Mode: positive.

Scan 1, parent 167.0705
67.0551|0.022 (C5H7+)
69.0707|0.025 (C5H9+ (C4H2O3 lost))
71.0500|0.047 (C4H7O+ (C5H4O2 lost))
73.0655|0.017
78.0472|0.056 (C6H6+•)
79.0550|0.038 (C6H7+ (C3H4O3 lost))
81.0706|0.037 (C6H9+ (C3H2O3 lost))
84.9604|0.224
93.0706|0.048 (C7H9+ (C2H2O3 lost))
95.0862|0.119 (C7H11+ (C2O3 lost))
102.9709|0.072
106.0419|0.024 (C7H6O+•)
107.0500|0.024 (C7H7O+ (C2H4O2 lost))
107.0609|0.018
107.0861|0.072
108.0451|0.048
109.0290|0.016 (C6H5O2+ (C3H6O lost))
109.1018|0.020
120.9814|0.067
121.0763|0.028
121.1017|0.037
122.0609|0.025
123.0446|0.138 (C7H7O2+ (C2H4O lost))
123.1171|0.016
124.0530|0.054 (C7H8O2+•)
125.0713|0.020
126.0555|0.114
127.0395|0.042 (C6H7O3+ (C3H4 lost))
143.9973|0.015
149.0712|0.044
149.0968|0.018
149.1328|0.035
150.0552|0.029
151.0397|0.023 (C8H7O3+ (CH4 lost))
152.0472|0.035 (C8H8O3+•)
167.0706|1.000 (precursor)
Composition C9H11O3+; not identified further. Estimated probability 0.99. It comes off at 719 s.
Chance of each structure for C9H12O4 [M+H-H2O]+: COc1cc(CO)cc(OC)c1O 0.12 | not listed 0.88

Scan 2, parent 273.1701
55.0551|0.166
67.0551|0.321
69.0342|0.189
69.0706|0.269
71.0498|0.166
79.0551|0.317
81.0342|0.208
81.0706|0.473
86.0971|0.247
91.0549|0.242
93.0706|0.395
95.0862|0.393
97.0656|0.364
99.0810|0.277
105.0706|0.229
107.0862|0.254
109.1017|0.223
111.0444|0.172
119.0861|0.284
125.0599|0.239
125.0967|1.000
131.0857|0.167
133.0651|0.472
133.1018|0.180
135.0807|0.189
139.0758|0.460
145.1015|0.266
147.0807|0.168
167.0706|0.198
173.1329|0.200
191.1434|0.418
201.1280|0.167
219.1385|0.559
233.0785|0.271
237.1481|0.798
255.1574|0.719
Precursor loses 3 H2O to 219.1385. Small ions: 125.0967 C8H13O+, 125.0599 C7H9O2+, 111.0444 C6H7O2+, 109.1017 C8H13+, 107.0862 C8H11+, 99.0810 C6H11O+, 97.0656 C6H9O+, 95.0862 C7H11+, 93.0706 C7H9+, 86.0971 C5H12N+, 81.0706 C6H9+, 81.0342 C5H5O+, 79.0551 C6H7+, 71.0498 C4H7O+, 69.0706 C5H9+, 69.0342 C4H5O+. Commonly read as 86.0971 (leucine or isoleucine immonium), though other structures fit. No formula scored well. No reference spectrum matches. It comes off at 719 s.

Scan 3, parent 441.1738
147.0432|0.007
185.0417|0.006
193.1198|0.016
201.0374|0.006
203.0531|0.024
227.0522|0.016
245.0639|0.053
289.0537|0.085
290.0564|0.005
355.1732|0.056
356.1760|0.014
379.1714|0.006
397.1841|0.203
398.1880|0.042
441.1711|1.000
Precursor loses CO2 to 397.1841, C3H2O3 to 355.1732. No formula scored well. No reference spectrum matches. It comes off at 719 s.

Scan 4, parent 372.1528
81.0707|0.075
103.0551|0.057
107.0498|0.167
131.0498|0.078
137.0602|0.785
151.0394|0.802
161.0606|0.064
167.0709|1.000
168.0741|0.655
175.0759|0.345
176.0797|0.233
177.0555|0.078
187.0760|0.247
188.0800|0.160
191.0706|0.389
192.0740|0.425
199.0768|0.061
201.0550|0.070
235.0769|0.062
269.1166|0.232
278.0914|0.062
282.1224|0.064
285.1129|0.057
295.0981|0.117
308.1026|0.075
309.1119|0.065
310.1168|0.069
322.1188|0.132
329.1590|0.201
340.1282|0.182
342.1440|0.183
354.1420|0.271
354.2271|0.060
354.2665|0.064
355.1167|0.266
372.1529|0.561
Probably not a sample metabolite as such: calcium adduct ion, CaC10H28N4O8+. Estimated probability 0.56. It comes off at 720 s.

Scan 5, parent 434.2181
79.0550|0.024
81.0705|0.031
85.0290|0.025
88.0765|0.024
91.0548|0.030
93.0342|0.029
93.0706|0.030
95.0861|0.028
105.0705|0.064 (C8H9+)
106.0418|0.051
107.0497|0.025
107.0862|0.050 (C8H11+)
109.1016|0.025
119.0860|0.030
121.0652|0.068 (C8H9O+)
121.1019|0.049 (C9H13+)
137.0597|0.072 (C8H9O2+)
145.1017|0.025
149.0603|0.096 (C9H9O2+)
153.0922|0.022
162.0764|0.058 (C6H12NO4+)
167.0708|0.168 (C9H11O3+)
168.0748|0.024
177.0553|0.057 (C10H9O3+)
179.0861|0.026
181.0499|0.202 (C9H9O4+)
181.0863|0.081 (C10H13O3+)
197.0968|0.163 (C14H13O+)
207.0809|0.069 (C15H11O+)
209.0812|0.270 (C11H13O4+)
219.1751|0.055 (C15H23O+)
225.0761|0.024
233.0819|0.066 (C13H13O4+)
255.1024|1.000 (C16H15O3+)
256.1059|0.268
417.1523|0.059
Ion C23H32NO7+, likely [M+NH4]+ of C23H28O7; structure open. Estimated probability 0.82. It comes off at 720 s.

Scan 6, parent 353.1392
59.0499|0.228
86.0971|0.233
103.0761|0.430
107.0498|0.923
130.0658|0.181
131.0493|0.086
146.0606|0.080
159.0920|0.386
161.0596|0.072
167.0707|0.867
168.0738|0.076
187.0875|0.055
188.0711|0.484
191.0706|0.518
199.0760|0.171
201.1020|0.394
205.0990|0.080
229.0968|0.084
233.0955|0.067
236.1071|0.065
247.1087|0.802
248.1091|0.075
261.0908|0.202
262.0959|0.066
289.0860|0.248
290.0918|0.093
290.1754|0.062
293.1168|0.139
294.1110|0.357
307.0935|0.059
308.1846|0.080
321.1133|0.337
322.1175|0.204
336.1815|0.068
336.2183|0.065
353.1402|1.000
Precursor loses CH4O to 321.1133. Small ions: 146.0606 C9H8NO+, 130.0658 C9H8N+, 107.0498 C7H7O+, 103.0761 C5H11O2+, 86.0971 C5H12N+, 59.0499 C3H7O+. Commonly read as 130.0658 (indole methylene), 86.0971 (leucine or isoleucine immonium), though other structures fit. No formula scored well. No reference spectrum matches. It comes off at 720 s.

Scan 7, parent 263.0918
67.0551|0.069 (C5H7+)
79.0549|0.129 (C6H7+)
81.0342|0.063 (C5H5O+)
83.0499|0.074 (C5H7O+)
85.0291|0.135 (C4H5O2+)
91.0548|0.217 (C7H7+)
93.0706|0.246 (C7H9+)
95.0498|0.062 (C6H7O+)
95.0862|0.151 (C7H11+)
105.0707|0.080 (C8H9+)
107.0860|0.201 (C8H11+)
111.0448|0.364 (C6H7O2+)
112.0480|0.157
117.0703|0.081 (C9H9+)
119.0859|0.152 (C9H11+)
121.1017|0.080
129.0703|0.193 (C10H9+)
131.0862|0.344 (C10H11+)
144.0570|0.142 (C10H8O+•)
145.1019|0.061 (C11H13+)
157.0650|0.137 (C11H9O+)
159.0806|0.353 (C11H11O+)
164.1157|0.066
173.0605|0.072 (C11H9O2+ (C3H6O3 lost))
182.1264|0.252
185.0601|0.148 (C12H9O2+ (C2H6O3 lost))
187.0754|0.175 (C12H11O2+ (C2H4O3 lost))
192.1104|0.266
203.0708|0.160 (C12H11O3+ (C2H4O2 lost))
204.0785|0.223 (C12H12O3+•)
210.1206|0.068
217.0864|0.175 (C13H13O3+ (CH2O2 lost))
228.1320|0.907
231.0659|0.076 (C13H11O4+ (CH4O lost))
235.0613|0.068 (C12H11O5+ (C2H4 lost))
263.0918|1.000 (precursor)
Best ion formula, uncertain: C14H15O5+. Estimated probability 0.65. It comes off at 721 s.

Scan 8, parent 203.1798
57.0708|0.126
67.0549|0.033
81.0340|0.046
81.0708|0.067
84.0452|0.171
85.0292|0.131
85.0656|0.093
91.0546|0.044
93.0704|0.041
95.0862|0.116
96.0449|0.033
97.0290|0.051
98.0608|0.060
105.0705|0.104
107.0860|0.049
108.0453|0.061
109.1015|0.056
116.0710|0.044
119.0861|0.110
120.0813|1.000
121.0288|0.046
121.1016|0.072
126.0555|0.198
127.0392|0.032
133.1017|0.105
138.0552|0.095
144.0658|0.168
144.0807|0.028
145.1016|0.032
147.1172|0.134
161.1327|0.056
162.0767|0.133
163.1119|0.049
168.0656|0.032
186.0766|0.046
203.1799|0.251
Precursor loses C4H8 to 147.1172. Small ions: 147.1172 C11H15+, 133.1017 C10H13+, 121.1016 C9H13+, 119.0861 C9H11+, 109.1015 C8H13+, 105.0705 C8H9+, 95.0862 C7H11+, 81.0708 C6H9+. No formula scored well. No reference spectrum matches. It comes off at 721 s.

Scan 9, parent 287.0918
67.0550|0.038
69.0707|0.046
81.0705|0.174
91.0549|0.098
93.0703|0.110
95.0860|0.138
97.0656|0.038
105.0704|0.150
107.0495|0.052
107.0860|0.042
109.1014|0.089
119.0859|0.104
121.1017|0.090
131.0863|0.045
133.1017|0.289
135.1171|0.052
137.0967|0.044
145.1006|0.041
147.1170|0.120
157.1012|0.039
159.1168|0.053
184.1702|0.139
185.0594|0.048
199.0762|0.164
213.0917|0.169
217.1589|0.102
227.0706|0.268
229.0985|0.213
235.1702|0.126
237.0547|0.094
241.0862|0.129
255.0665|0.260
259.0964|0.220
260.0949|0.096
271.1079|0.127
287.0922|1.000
Composition C16H15O5+; not identified further. It comes off at 721 s.

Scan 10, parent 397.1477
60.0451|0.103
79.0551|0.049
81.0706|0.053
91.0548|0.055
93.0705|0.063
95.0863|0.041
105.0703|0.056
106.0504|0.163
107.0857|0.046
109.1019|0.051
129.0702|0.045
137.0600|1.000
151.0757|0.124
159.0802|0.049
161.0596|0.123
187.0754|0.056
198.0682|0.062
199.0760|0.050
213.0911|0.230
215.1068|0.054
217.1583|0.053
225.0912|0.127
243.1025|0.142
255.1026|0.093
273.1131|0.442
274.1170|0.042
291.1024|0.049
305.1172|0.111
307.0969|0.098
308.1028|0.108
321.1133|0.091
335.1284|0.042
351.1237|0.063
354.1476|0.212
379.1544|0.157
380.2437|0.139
Small ions: 109.1019 C8H13+, 106.0504 C3H8NO3+, 105.0703 C8H9+, 93.0705 C7H9+, 91.0548 C7H7+, 81.0706 C6H9+, 60.0451 C2H6NO+. No formula scored well. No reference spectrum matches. It comes off at 722 s.

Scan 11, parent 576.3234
58.0721|0.025
73.0292|1.000 (C3H5O2+)
74.0324|0.022
86.0971|0.037
89.0603|0.129 (C4H9O2+)
123.0445|0.033
133.0866|0.044 (C6H13O3+)
137.0602|0.033
162.8907|0.024
271.0623|0.106 (C15H11O5+)
312.0719|0.036
328.0630|0.028
353.8463|0.027
360.1906|0.028
430.1095|0.096
463.0456|0.031
576.3257|0.278 (precursor)
Ion C24H50NO14+, likely [M+NH4]+ of C24H46O14; structure open. This scan alone may not settle the call. Estimated probability 0.71. It comes off at 722 s.
Chance of each structure for C24H46O14 [M+NH4]+: O=COCCOCCOCCOCCOCCOCCOCCOCCOCCOCCOCCOC=O (in silico) 0.09 | O=C(O)CCOCCOCCOCCOCCOCCOCCOCCOCCOCCOCCC(=O)O 0.08 | not listed 0.83

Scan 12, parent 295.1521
67.0550|0.038 (C5H7+)
79.0552|0.014 (C6H7+)
81.0342|0.017 (C5H5O+)
81.0705|0.042 (C6H9+)
83.0863|0.016 (C6H11+)
88.0765|0.054
91.0548|0.062 (C7H7+)
93.0704|0.059 (C7H9+)
95.0862|0.046 (C7H11+)
97.0657|0.015 (C6H9O+)
105.0704|0.060 (C8H9+)
107.0862|0.021 (C8H11+)
109.1019|0.040 (C8H13+)
119.0862|0.120 (C9H11+)
121.1015|0.053 (C9H13+)
133.0650|0.015 (C9H9O+)
147.0808|0.045 (C10H11O+)
150.0555|0.048
178.0504|0.065
184.0199|0.081
211.1307|0.183 (C10H20NaO3+ (C4H4O2 lost))
212.1346|0.038
240.0816|0.019
277.1454|0.019
277.1765|0.030
277.2168|0.035
278.1782|0.016
295.1524|1.000 (precursor)
Ion C14H24NaO5+, likely [M+Na]+ of C14H24O5; structure open. Estimated probability 0.84. It comes off at 722 s.

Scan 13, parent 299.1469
60.0453|0.007
67.0551|0.013 (C5H7+)
69.0707|0.009 (C5H9+)
71.0498|0.008 (C4H7O+)
79.0548|0.027 (C6H7+)
81.0342|0.007 (C5H5O+)
81.0705|0.028 (C6H9+)
83.0862|0.006 (C6H11+)
89.0604|0.067 (C4H9O2+)
93.0703|0.025 (C7H9+)
95.0497|0.008 (C6H7O+)
95.0860|0.011 (C7H11+)
105.0705|0.024 (C8H9+)
106.0504|0.030
107.0500|0.006 (C7H7O+)
107.0860|0.011 (C8H11+)
111.0809|0.009 (C7H11O+)
113.0605|0.007 (C6H9O2+)
119.0862|0.010 (C9H11+)
125.0967|0.021 (C8H13O+)
130.9387|0.029
133.0645|0.043 (C9H9O+)
133.0860|0.040 (C6H13O3+)
137.0600|0.042 (C8H9O2+)
159.1179|0.007 (C12H15+)
165.0915|0.031 (C10H13O2+)
169.0865|0.006 (C9H13O3+)
185.1107|0.007
187.0017|0.025
203.1398|0.007
225.1132|0.006 (C12H17O4+ (CH7NaO2 lost))
263.1644|0.009
281.1757|0.006
282.1729|0.012
283.1757|0.055
299.1468|1.000 (precursor)
Best ion formula, uncertain: C13H24NaO6+. The call may need more than this one scan. Estimated probability 0.73. It comes off at 723 s.

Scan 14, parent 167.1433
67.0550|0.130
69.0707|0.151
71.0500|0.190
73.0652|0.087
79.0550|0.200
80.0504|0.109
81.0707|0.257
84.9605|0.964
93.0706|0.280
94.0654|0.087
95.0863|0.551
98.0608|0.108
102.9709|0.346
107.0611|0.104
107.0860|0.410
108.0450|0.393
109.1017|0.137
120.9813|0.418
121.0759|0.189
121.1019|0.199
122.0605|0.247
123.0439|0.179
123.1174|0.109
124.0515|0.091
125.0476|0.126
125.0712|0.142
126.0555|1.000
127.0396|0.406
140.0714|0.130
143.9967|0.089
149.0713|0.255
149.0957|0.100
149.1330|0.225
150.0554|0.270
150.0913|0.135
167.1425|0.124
Ion C11H19O+, likely [M+H]+ of C11H18O; structure open. Much of the strong signal is not assigned to this ion. It comes off at 723 s.

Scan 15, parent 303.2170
67.0552|0.414 (C5H7+)
69.0707|0.324 (C5H9+)
74.0607|0.399
79.0549|0.120 (C6H7+)
81.0706|0.429 (C6H9+)
83.0862|0.323 (C6H11+)
91.0549|0.261 (C7H7+)
93.0706|0.394 (C7H9+)
95.0863|0.888 (C7H11+)
102.0556|0.457
105.0705|0.611 (C8H9+)
107.0497|0.572 (C7H7O+)
107.0863|0.384 (C8H11+)
109.1016|0.223 (C8H13+)
113.0965|0.232 (C7H13O+)
119.0858|0.215 (C9H11+)
120.0661|1.000
121.1017|0.317 (C9H13+)
133.1014|0.238 (C10H13+)
135.1174|0.214 (C10H15+)
137.0602|0.247 (C8H9O2+)
147.1174|0.111 (C11H15+)
183.0814|0.244
211.0760|0.643
212.0807|0.297
215.1072|0.101
226.8942|0.247
239.0701|0.381
240.0739|0.292
243.1017|0.116
249.1853|0.629 (C16H25O2+ (3 H2O lost))
250.1877|0.126
267.1956|0.347
271.0964|0.756
272.1014|0.321
286.2015|0.416
Ion C16H31O5+, likely [M+H]+ of C16H30O5; structure open. This scan alone may not settle the call. Estimated probability 0.72. It comes off at 724 s.

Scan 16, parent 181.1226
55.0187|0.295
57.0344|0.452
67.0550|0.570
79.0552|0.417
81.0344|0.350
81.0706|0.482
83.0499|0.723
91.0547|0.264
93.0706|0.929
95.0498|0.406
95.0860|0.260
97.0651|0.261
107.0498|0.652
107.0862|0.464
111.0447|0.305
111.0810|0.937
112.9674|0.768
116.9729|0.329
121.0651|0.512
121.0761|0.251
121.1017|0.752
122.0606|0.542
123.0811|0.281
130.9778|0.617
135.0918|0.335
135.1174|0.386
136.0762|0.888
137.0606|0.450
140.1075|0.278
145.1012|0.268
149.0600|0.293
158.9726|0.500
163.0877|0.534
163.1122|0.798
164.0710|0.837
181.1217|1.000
Precursor loses H2O to 163.1122, 2 H2O to 145.1012, CH2O2 to 135.1174, C2H4O2 to 121.1017. Small ions: 163.1122 C11H15O+, 140.1075 C8H14NO+, 137.0606 C8H9O2+, 136.0762 C8H10NO+, 135.1174 C10H15+, 123.0811 C8H11O+, 122.0606 C7H8NO+, 121.1017 C9H13+, 121.0651 C8H9O+, 111.0810 C7H11O+, 111.0447 C6H7O2+, 107.0862 C8H11+, 107.0498 C7H7O+, 97.0651 C6H9O+, 95.0860 C7H11+, 95.0498 C6H7O+, 93.0706 C7H9+, 91.0547 C7H7+, 83.0499 C5H7O+, 81.0706 C6H9+, 81.0344 C5H5O+, 67.0550 C5H7+. Commonly read as 136.0762 (tyrosine immonium), 91.0547 (benzyl or tropylium), though other structures fit. No formula scored well. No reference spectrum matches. It comes off at 725 s.

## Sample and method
Sample origin: Cyrtopodium glutiniferum
Acquired on: Q Exactive Plus
Preparation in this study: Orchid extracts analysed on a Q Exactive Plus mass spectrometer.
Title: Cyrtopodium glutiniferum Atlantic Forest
